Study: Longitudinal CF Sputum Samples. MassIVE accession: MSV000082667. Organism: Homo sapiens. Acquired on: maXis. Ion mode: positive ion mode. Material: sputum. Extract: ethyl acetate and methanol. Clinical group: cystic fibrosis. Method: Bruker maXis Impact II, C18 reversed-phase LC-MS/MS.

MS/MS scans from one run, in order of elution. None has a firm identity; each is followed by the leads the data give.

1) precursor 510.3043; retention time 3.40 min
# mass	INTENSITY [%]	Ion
510.302	13	precursor
361.200	24
252.157	7	C10H18N7O+
251.150	59	C12H19N4O2+
242.149	15	C11H20N3O3+
224.156	11
223.154	74
178.133	23	C10H16N3+
136.072	9	C3H10N3O3+
129.099	11
120.077	18
116.067	7
110.068	100
86.092	16
Annotation: C23H40N7O6+; most likely C23H39N7O6 as [M+H]+. No structure assigned. Confidence 0.73.

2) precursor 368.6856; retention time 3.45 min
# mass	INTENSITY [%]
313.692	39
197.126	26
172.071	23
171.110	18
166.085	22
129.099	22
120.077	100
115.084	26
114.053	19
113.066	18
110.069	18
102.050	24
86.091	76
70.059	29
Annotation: No annotation.

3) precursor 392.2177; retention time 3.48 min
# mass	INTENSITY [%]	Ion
233.127	7	C13H17N2O2+
230.155	10
229.154	100	C11H21N2O3+
183.146	4
175.087	6	C10H11N2O+
147.042	6
137.076	8
136.073	68
127.084	8
120.078	7
119.046	6	C3H7N2O3+
91.050	6	C2H7N2O2+
86.092	6
70.060	34
Annotation: [M+H]+ of C20H29N3O5; a weak lead is Tyr-Pro-Ile, CCC(C)C(NC(=O)C1CCCN1C(=O)C(N)Cc1ccc(O)cc1)C(=O)O or something close to it. Confidence 0.52.
Possible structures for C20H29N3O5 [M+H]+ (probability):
Tyr-Pro-Ile, CCC(C)C(NC(=O)C1CCCN1C(=O)C(N)Cc1ccc(O)cc1)C(=O)O: 0.11
Tyr-Pro-Leu, CC(C)CC(NC(=O)C1CCCN1C(=O)C(N)Cc1ccc(O)cc1)C(=O)O: 0.09
something else: 0.80

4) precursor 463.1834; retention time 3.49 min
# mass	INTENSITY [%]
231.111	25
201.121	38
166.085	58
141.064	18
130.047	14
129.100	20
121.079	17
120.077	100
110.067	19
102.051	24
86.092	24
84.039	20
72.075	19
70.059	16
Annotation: Best ion formula, uncertain: C21H27N4O8+.

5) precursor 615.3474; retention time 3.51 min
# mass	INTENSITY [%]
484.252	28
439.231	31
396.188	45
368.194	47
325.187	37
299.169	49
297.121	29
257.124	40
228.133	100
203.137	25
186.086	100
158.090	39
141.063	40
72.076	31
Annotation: Unknown.

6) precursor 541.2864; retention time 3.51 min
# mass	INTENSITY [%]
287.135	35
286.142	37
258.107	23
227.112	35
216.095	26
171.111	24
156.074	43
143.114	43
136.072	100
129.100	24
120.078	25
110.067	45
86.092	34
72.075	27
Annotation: Unassigned.

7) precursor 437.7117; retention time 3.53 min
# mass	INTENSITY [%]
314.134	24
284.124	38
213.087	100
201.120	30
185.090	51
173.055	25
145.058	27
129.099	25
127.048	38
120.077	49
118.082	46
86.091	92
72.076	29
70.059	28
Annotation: By mass alone: 173.055 C6H9N2O4+.

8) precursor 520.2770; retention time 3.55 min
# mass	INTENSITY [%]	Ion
350.173	9	C22H24NO3+
280.137	15
279.134	100	C14H19N2O4+
203.101	49	C8H15N2O4+
182.081	7	C9H12NO3+
172.114	7
171.112	50	C8H15N2O2+
169.094	8
143.115	55
141.101	6
120.076	28
110.067	9
86.091	14
70.060	32
Annotation: C25H38N5O7+; most likely C25H37N5O7 as [M+H]+. No structure assigned. Confidence 0.72.

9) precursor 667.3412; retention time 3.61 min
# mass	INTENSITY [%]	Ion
343.195	8
326.154	8
325.151	25
305.184	5	C17H25N2O3+
298.158	11
297.156	51
231.117	15
230.113	100	C9H16N3O4+
213.086	11	C9H13N2O4+
129.099	14
110.066	5
86.091	8
84.075	5
70.059	5
Annotation: Best ion formula, uncertain: C29H47N8O10+. Confidence 0.54.

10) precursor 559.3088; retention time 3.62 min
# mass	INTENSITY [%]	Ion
557.376	6
357.176	20	C15H25N4O6+
313.188	12	C16H27NO5+•
246.144	8	C10H20N3O4+
229.116	25	C8H15N5O3+•
215.137	6
214.154	13	C10H20N3O2+
202.125	9
201.122	100
197.128	17	C10H17N2O2+
156.098	6
101.066	31
86.092	16
84.039	9
Annotation: C24H43N6O9+; most likely C24H42N6O9 as [M+H]+. No structure assigned. Confidence 0.74.

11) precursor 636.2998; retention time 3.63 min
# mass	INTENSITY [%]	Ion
419.161	14
357.177	15
328.131	17
247.075	14	C17H11O2+
244.096	13	C14H14NO3+
229.118	29	C10H17N2O4+
226.080	14
201.122	100
173.089	23
166.084	13
120.077	13
101.065	32
86.092	14
84.040	14
Annotation: C28H42N7O10+; most likely C28H41N7O10 as [M+H]+. No structure assigned. Confidence 0.90.

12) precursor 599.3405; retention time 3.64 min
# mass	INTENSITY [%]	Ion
599.342	31	precursor
486.257	40	C26H36N3O6+
482.297	17	C23H40N5O6+
398.208	11
397.208	57
369.216	29
300.153	11
285.128	18
284.125	100
211.143	11	C11H19N2O2+
183.146	12
155.079	23	C5H9N5O+•
86.092	20
70.059	15
Annotation: C27H47N6O9+; most likely C27H46N6O9 as [M+H]+. No structure assigned. Confidence 0.78.

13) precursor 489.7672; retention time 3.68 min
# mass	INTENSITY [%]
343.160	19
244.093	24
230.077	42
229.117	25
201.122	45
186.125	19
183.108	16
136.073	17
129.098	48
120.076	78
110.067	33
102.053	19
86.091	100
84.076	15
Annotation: No confident match or formula.

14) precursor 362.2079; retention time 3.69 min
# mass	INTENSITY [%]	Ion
217.135	8
216.141	7
215.138	100	C10H19N2O3+
202.122	14	C13H16NO+
201.122	62	C9H17N2O3+
183.108	12
156.099	21
141.101	8
132.099	14
120.078	52
110.068	7
88.033	8
86.092	38
70.060	27
Annotation: [M+H]+ of C19H27N3O4; a weak lead is Phe-Pro-Val, CC(C)C(NC(=O)C1CCCN1C(=O)C(N)Cc1ccccc1)C(=O)O or something close to it. Confidence 0.60.
Possible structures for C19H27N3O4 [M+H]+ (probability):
Phe-Pro-Val, CC(C)C(NC(=O)C1CCCN1C(=O)C(N)Cc1ccccc1)C(=O)O: 0.60
something else: 0.40

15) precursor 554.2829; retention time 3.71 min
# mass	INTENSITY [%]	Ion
371.191	9	C16H27N4O6+
318.145	17	C16H20N3O4+
270.144	17	C12H20N3O4+
267.133	20	C13H19N2O4+
201.121	43
199.087	10
189.086	25	C7H13N2O4+
173.126	100
166.082	14	C4H12N3O4+
161.090	28
143.079	11
120.077	19
116.068	13
86.092	19
Annotation: C25H40N5O9+; most likely C25H39N5O9 as [M+H]+. No structure assigned. Confidence 0.86.
Possible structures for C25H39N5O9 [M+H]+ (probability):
CC(C)CC(NC(=O)C(N)CO)C(=O)NC(CO)C(=O)NC(C(=O)NC(Cc1ccccc1)C(=O)O)C(C)O (in silico): 0.07
CCC(C)C(NC(=O)C(N)CO)C(=O)NC(CO)C(=O)NC(C(=O)NC(Cc1ccccc1)C(=O)O)C(C)O (in silico): 0.04
something else: 0.89
